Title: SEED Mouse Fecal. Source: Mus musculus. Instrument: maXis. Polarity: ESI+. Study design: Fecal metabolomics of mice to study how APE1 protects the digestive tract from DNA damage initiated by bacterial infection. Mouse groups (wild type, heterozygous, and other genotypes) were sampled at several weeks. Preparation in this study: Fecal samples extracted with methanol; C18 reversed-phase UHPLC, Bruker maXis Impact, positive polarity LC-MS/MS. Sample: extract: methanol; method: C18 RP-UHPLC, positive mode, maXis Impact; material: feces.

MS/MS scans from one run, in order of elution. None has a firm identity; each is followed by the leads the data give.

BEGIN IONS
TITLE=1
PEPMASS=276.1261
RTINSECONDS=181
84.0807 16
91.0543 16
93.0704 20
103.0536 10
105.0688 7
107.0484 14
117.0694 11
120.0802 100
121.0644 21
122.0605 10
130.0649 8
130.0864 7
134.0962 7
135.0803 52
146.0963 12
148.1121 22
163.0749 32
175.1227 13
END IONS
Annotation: Tentative formulas, best first: C12H22NO4S+ (96% of fragment height). The first would be C12H21NO4S as [M+H]+. If C12H22NO4S+: main product ions: 163.0749 C10H11O2+, 148.1121 C10H14N+, 135.0803 C9H11O+, 121.0644 C8H9O+, 120.0802 C8H10N+, 93.0704 C7H9+.

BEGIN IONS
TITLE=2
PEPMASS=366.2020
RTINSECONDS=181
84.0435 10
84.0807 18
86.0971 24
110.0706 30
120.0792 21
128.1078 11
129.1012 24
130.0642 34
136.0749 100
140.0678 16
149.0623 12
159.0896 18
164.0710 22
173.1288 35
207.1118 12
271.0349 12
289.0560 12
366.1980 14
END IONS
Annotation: Best ion formula, uncertain: C18H28N3O5+. Estimated probability 0.76.
Chance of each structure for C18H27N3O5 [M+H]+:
Ala-Tyr-Ile, CCC(C)C(NC(=O)C(Cc1ccc(O)cc1)NC(=O)C(C)N)C(=O)O 6%
Tyr-Ala-Ile, CCC(C)C(NC(=O)C(C)NC(=O)C(N)Cc1ccc(O)cc1)C(=O)O 4%
Tyr-Leu-Ala, CC(C)CC(NC(=O)C(N)Cc1ccc(O)cc1)C(=O)NC(C)C(=O)O 3%
other 87%

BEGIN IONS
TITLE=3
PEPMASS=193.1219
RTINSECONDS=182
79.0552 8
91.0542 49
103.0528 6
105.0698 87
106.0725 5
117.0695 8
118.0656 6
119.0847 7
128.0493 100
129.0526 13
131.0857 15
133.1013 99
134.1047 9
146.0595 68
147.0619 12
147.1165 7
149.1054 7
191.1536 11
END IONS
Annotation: Main product ions: 133.1013 C10H13+, 105.0698 C8H9+, 91.0542 C7H7+. Ion formula C12H17O2+; adduct and structure open. Estimated probability 0.90.
Chance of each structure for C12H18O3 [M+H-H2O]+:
Jasmonic acid, CCC=CCC1C(=O)CCC1CC(=O)O 13%
other 87%

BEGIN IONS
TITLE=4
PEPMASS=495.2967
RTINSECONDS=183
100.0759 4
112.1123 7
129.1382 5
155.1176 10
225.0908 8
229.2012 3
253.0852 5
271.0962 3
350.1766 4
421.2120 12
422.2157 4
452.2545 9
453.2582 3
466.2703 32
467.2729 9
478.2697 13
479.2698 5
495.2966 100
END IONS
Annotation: Peaks explained: 478.2697 C28H36N3O4+, 466.2703 C27H36N3O4+. Likely formula C28H38N4O4 ([M+H]+, ion C28H39N4O4+). Likely class: Macrolactams. Estimated probability 0.77.
Chance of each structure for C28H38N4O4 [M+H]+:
O=C1CC2NCCCNCCCCN(CCCN1)C(=O)CCc1ccc(O)c(c1)Oc1ccc2cc1 (in silico) 17%
other 83%

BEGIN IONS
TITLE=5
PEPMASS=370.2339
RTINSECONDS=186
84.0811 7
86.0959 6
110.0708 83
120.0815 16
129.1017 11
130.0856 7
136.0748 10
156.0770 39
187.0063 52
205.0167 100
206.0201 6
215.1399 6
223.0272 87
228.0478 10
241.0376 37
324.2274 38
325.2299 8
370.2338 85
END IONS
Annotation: Best ion formula, uncertain: C18H32N3O5+. A better scan would help confirm this.

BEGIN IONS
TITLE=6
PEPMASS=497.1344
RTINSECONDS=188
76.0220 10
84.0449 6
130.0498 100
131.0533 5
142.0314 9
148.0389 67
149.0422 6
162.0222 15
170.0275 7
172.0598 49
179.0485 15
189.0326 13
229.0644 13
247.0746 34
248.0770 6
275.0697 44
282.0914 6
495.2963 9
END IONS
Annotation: Fragment formulas: 148.0389 C8H6NO2+, 130.0498 C5H8NO3+. Likely formula C20H24N4O9S ([M+H]+, ion C20H25N4O9S+). Likely class: Carboxylic acids and derivatives. Estimated probability 0.80.
Chance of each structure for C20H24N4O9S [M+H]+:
CC(=O)NC(CCC(=O)NC(CSC(=O)c1ccccc1NC=O)C(=O)NCC(=O)O)C(=O)O (in silico) 10%
other 90%

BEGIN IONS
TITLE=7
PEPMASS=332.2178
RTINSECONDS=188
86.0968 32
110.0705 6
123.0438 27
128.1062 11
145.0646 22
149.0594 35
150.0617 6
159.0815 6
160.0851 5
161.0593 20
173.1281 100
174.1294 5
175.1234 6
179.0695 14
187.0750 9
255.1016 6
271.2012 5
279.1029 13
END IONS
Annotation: [M+H]+ of C15H29N3O5; a weak lead is Ser-Ile-Ile, CCC(C)C(NC(=O)C(NC(=O)C(N)CO)C(C)CC)C(=O)O or something close to it. Likely class: Carboxylic acids and derivatives. Estimated probability 0.51.
Chance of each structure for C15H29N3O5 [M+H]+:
Ser-Ile-Ile, CCC(C)C(NC(=O)C(NC(=O)C(N)CO)C(C)CC)C(=O)O 8%
Ser-Leu-Leu, CC(C)CC(NC(=O)C(CC(C)C)NC(=O)C(N)CO)C(=O)O 4%
Ser-Ile-Leu, CCC(C)C(NC(=O)C(N)CO)C(=O)NC(CC(C)C)C(=O)O 3%
other 85%

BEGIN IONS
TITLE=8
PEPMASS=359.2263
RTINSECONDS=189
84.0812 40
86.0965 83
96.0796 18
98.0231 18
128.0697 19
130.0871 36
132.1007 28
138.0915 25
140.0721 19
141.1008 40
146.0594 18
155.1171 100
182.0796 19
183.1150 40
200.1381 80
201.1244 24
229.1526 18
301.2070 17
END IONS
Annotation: Likely formula C16H30N4O5 ([M+H]+, ion C16H31N4O5+). A better scan would help confirm this. Estimated probability 0.72.
Chance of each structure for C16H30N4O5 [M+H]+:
Leu-Asn-Ile, CCC(C)C(NC(=O)C(CC(N)=O)NC(=O)C(N)CC(C)C)C(=O)O 13%
Ile-Asn-Ile, CCC(C)C(N)C(=O)NC(CC(N)=O)C(=O)NC(C(=O)O)C(C)CC 8%
Ile-Asn-Leu, CCC(C)C(N)C(=O)NC(CC(N)=O)C(=O)NC(CC(C)C)C(=O)O 5%
Leu-Asn-Leu, CC(C)CC(N)C(=O)NC(CC(N)=O)C(=O)NC(CC(C)C)C(=O)O 4%
other 70%

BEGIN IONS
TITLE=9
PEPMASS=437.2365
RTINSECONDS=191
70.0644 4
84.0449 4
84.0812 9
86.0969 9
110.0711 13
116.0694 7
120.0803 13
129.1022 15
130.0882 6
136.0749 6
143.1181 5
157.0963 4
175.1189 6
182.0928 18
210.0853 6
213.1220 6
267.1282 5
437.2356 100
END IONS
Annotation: Low-mass fragments fit 120.0803 C8H10N+, 86.0969 C5H12N+, 84.0812 C5H10N+.

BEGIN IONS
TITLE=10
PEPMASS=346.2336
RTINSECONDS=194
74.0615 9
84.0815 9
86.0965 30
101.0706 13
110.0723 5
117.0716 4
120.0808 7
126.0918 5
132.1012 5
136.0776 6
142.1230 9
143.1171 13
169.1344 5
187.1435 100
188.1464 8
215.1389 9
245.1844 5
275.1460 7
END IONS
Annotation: [M+H]+ of C16H31N3O5; a weak lead is Thr-Leu-Ile, CCC(C)C(NC(=O)C(CC(C)C)NC(=O)C(N)C(C)O)C(=O)O or something close to it. Likely class: Polypeptides. Estimated probability 0.50.
Chance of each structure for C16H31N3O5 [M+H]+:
Thr-Ile-Leu, CCC(C)C(NC(=O)C(N)C(C)O)C(=O)NC(CC(C)C)C(=O)O 10%
Thr-Ile-Ile, CCC(C)C(NC(=O)C(NC(=O)C(N)C(C)O)C(C)CC)C(=O)O 8%
Thr-Leu-Ile, CCC(C)C(NC(=O)C(CC(C)C)NC(=O)C(N)C(C)O)C(=O)O 5%
Thr-Leu-Leu, CC(C)CC(NC(=O)C(CC(C)C)NC(=O)C(N)C(C)O)C(=O)O 4%
other 73%

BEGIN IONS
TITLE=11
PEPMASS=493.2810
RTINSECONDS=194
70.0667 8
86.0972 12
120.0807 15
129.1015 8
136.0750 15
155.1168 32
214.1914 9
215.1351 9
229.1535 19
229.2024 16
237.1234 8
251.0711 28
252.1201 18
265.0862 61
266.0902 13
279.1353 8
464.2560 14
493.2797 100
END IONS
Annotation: [M+H]+ of C28H36N4O4; a weak lead is O=C1C2c3cc(ccc3OC2c2ccc(O)cc2)C2CC(O)=NCCCN1CCCCNCCCN2 or something close to it. A better scan would help confirm this. Estimated probability 0.51.
Chance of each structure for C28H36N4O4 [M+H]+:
O=C1C2c3cc(ccc3OC2c2ccc(O)cc2)C2CC(O)=NCCCN1CCCCNCCCN2 28%
O=C1CC2NCCCNCCCCN(CCCN1)C(=O)C=Cc1ccc(O)c(c1)Oc1ccc2cc1 10%
O=C1CC2NCCCNCCCCN(CCCN1)C(=O)C1c3c(cccc32)OC1c1ccc(O)cc1 9%
O=C1CC2NCCCCNCCCN(CCCN1)C(=O)C1c3cc2ccc3OC1c1ccc(O)cc1 5%
other 48%

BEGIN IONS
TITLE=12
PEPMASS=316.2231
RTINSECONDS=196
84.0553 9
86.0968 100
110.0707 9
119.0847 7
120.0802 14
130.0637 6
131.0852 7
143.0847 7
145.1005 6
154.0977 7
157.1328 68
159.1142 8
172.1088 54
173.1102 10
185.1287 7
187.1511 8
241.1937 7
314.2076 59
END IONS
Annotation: Fragment formulas: 157.1328 C8H17N2O+, 86.0968 C5H12N+. Best ion formula, uncertain: C15H30N3O4+. Estimated probability 0.52.
Chance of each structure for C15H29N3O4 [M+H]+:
Leu-Ala-Leu, CC(C)CC(N)C(=O)NC(C)C(=O)NC(CC(C)C)C(=O)O 10%
Ala-Ile-Ile, CCC(C)C(NC(=O)C(NC(=O)C(C)N)C(C)CC)C(=O)O 5%
Ala-Leu-Leu, CC(C)CC(NC(=O)C(CC(C)C)NC(=O)C(C)N)C(=O)O 5%
Leu-Ala-Ile, CCC(C)C(NC(=O)C(C)NC(=O)C(N)CC(C)C)C(=O)O 5%
Ile-Ala-Ile, CCC(C)C(N)C(=O)NC(C)C(=O)NC(C(=O)O)C(C)CC 5%
other 70%

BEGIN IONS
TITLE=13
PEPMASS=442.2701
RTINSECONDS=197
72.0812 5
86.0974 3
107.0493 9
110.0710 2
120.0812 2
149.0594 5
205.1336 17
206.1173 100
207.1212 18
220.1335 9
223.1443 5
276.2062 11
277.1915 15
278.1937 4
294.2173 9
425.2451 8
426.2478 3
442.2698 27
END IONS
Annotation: Main product ions: 277.1915 C16H25N2O2+, 276.2062 C16H26N3O+, 220.1335 C13H18NO2+, 206.1173 C12H16NO2+, 205.1336 C12H17N2O+, 107.0493 C7H7O+. Likely formula C25H35N3O4 ([M+H]+, ion C25H36N3O4+). Likely class: Phenols. Estimated probability 0.86.
Chance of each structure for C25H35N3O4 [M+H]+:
NCCCCN(CCCNC(=O)CCc1ccc(O)cc1)C(=O)CCc1ccc(O)cc1 (in silico) 11%
O=C(CCc1ccc(O)cc1)NCCCCNCCCNC(=O)CCc1ccc(O)cc1 (in silico) 5%
other 84%

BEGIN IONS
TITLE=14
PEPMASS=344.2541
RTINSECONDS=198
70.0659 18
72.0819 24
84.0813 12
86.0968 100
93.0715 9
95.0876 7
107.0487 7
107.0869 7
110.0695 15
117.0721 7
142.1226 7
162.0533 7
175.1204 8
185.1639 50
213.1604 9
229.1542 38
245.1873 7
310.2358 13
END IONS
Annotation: Fragment formulas: 229.1542 C11H21N2O3+, 213.1604 C11H21N2O2+, 185.1639 C10H21N2O+, 86.0968 C5H12N+, 84.0813 C5H10N+, 70.0659 C4H8N+. Best ion formula, uncertain: C17H34N3O4+. Estimated probability 0.67.
Chance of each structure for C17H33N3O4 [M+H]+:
Leu-Val-Ile, CCC(C)C(NC(=O)C(NC(=O)C(N)CC(C)C)C(C)C)C(=O)O 11%
Leu-Val-Leu, CC(C)CC(N)C(=O)NC(C(=O)NC(CC(C)C)C(=O)O)C(C)C 8%
Ile-Val-Leu, CCC(C)C(N)C(=O)NC(C(=O)NC(CC(C)C)C(=O)O)C(C)C 7%
Val-Ile-Leu, CCC(C)C(NC(=O)C(N)C(C)C)C(=O)NC(CC(C)C)C(=O)O 7%
Ile-Val-Ile, CCC(C)C(N)C(=O)NC(C(=O)NC(C(=O)O)C(C)CC)C(C)C 5%
other 62%

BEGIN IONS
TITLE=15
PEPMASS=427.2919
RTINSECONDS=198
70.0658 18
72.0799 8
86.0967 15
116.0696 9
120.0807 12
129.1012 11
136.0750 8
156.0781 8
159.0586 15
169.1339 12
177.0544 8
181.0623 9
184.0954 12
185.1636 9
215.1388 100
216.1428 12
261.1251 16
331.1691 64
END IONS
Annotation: Fragment formulas: 215.1388 C10H19N2O3+, 86.0967 C5H12N+, 70.0658 C4H8N+. Likely formula C21H38N4O5 ([M+H]+, ion C21H39N4O5+). Estimated probability 0.74.
Chance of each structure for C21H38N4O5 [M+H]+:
CC(C)CC(NC(=O)C(N)C(C)C)C(=O)N1CCCC1C(=O)NC(C(=O)O)C(C)C 6%
CC(C)CC(N)C(=O)NC(C(=O)N1CCCC1C(=O)NC(C(=O)O)C(C)C)C(C)C (in silico) 4%
CCC(C)C(N)C(=O)NC(C(=O)N1CCCC1C(=O)NC(C(=O)O)C(C)C)C(C)C (in silico) 4%
CCC(C)C(NC(=O)C(N)C(C)C)C(=O)N1CCCC1C(=O)NC(C(=O)O)C(C)C (in silico) 3%
other 83%

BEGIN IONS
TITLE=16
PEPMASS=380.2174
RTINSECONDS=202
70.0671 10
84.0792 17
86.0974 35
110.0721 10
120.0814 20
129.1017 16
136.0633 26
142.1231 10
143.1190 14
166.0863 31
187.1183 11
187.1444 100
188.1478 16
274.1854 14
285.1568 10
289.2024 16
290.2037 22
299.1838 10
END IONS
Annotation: Fragment formulas: 187.1444 C9H19N2O2+, 86.0974 C5H12N+. Best ion formula, uncertain: C19H30N3O5+. Estimated probability 0.59.
Chance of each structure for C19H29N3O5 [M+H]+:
Thr-Ile-Phe, CCC(C)C(NC(=O)C(N)C(C)O)C(=O)NC(Cc1ccccc1)C(=O)O 16%
Thr-Leu-Phe, CC(C)CC(NC(=O)C(N)C(C)O)C(=O)NC(Cc1ccccc1)C(=O)O 10%
Leu-Thr-Phe, CC(C)CC(N)C(=O)NC(C(=O)NC(Cc1ccccc1)C(=O)O)C(C)O 6%
CCC(C)C(NC(=O)C(O)CCN)C(=O)NC(Cc1ccccc1)C(=O)O 5%
other 63%

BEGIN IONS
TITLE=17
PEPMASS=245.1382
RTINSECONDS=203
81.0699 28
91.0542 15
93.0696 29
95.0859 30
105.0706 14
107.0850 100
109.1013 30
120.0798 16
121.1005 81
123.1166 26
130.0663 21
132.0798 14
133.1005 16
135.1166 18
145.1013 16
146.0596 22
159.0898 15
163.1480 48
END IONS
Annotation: Tentative formulas, best first: C12H21O5+ (76% of fragment height). Low-mass fragments fit 121.1005 C9H13+, 107.0850 C8H11+, 95.0859 C7H11+.

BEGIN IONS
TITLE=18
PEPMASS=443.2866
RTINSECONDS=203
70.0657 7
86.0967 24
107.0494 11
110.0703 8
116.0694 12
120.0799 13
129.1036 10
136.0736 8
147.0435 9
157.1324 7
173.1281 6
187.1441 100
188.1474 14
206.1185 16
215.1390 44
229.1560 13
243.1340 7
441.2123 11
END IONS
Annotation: Fragment formulas: 215.1390 C10H19N2O3+, 187.1441 C9H19N2O2+. Best ion formula, uncertain: C21H39N4O6+. Estimated probability 0.69.

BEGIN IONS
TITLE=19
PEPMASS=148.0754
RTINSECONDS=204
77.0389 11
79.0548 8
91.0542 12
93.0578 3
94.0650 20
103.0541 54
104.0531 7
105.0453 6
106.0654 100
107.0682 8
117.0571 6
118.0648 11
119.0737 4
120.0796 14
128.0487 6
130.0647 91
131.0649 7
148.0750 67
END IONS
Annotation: Fragment formulas: 130.0647 C9H8N+, 106.0654 C7H8N+. Likely O=C1CCc2ccccc2N1 (C9H9NO, [M+H]+). Estimated probability 0.73.
Chance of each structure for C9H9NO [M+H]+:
O=C1CCc2ccccc2N1 73%
1,4-dihydroquinolin-3-ol, OC1=CNc2ccccc2C1 5%
other 22%

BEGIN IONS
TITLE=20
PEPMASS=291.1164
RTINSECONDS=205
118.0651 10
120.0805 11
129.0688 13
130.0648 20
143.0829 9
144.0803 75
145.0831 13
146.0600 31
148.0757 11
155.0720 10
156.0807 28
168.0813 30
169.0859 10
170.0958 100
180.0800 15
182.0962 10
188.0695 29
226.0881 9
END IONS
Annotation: Peaks explained: 188.0695 C11H10NO2+, 170.0958 C12H12N+, 168.0813 C12H10N+, 156.0807 C11H10N+, 146.0600 C9H8NO+, 144.0803 C10H10N+. Likely formula C15H18N2O2S ([M+H]+, ion C15H19N2O2S+). Estimated probability 0.84.
Chance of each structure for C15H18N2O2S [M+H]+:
CSCCC1NC(C(=O)O)Cc2c1[nH]c1ccccc21 (in silico) 18%
other 82%

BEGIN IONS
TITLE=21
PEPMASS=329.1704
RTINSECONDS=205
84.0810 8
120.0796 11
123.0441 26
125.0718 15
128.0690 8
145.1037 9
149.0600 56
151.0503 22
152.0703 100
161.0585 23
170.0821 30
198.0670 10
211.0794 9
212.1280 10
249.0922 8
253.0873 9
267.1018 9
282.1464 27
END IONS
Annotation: Tentative formulas, best first: C15H25N2O6+ (72% of fragment height). Low-mass fragments fit 125.0718 C6H9N2O+, 84.0810 C5H10N+.

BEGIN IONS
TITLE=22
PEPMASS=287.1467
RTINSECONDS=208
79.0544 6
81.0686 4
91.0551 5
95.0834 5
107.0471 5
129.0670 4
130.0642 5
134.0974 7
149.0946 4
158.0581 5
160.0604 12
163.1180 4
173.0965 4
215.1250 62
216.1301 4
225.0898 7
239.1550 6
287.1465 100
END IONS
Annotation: Best ion formula, uncertain: C12H24NaO6+. A better scan would help confirm this. Estimated probability 0.88.

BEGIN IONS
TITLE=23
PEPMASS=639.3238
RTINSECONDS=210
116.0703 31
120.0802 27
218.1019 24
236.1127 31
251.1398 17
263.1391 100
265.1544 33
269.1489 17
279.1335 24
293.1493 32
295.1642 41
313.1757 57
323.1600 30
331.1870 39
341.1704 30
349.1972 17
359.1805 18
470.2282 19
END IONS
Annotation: Peaks explained: 331.1870 C15H27N2O6+, 313.1757 C15H25N2O5+, 295.1642 C15H23N2O4+, 263.1391 C14H19N2O3+. Best ion formula, uncertain: C30H47N4O11+. Estimated probability 0.64.
Chance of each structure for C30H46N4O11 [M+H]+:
CC(C)CC(NC(=O)C(NCC(=O)C(O)C(O)C(O)CO)C(C)O)C(=O)NC(Cc1ccccc1)C(=O)N1CCCC1C(=O)O (in silico) 14%
other 86%

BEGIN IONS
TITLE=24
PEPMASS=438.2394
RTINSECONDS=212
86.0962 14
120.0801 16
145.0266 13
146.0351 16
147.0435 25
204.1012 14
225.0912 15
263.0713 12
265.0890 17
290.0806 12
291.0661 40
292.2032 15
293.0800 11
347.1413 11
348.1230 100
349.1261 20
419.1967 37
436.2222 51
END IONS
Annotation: Ion formula C25H32N3O4+; adduct and structure open. A better scan would help confirm this. Some main peaks are unassigned, so the spectrum may be mixed.

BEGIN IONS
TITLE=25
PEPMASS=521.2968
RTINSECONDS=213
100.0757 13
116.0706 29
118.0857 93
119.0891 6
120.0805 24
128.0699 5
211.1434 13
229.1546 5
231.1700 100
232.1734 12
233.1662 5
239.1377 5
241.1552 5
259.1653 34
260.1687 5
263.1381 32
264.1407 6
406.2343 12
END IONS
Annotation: Assigned ions: 263.1381 C14H19N2O3+, 259.1653 C12H23N2O4+, 231.1700 C11H23N2O3+, 118.0857 C5H12NO2+. Best ion formula, uncertain: C26H41N4O7+. Estimated probability 0.51.
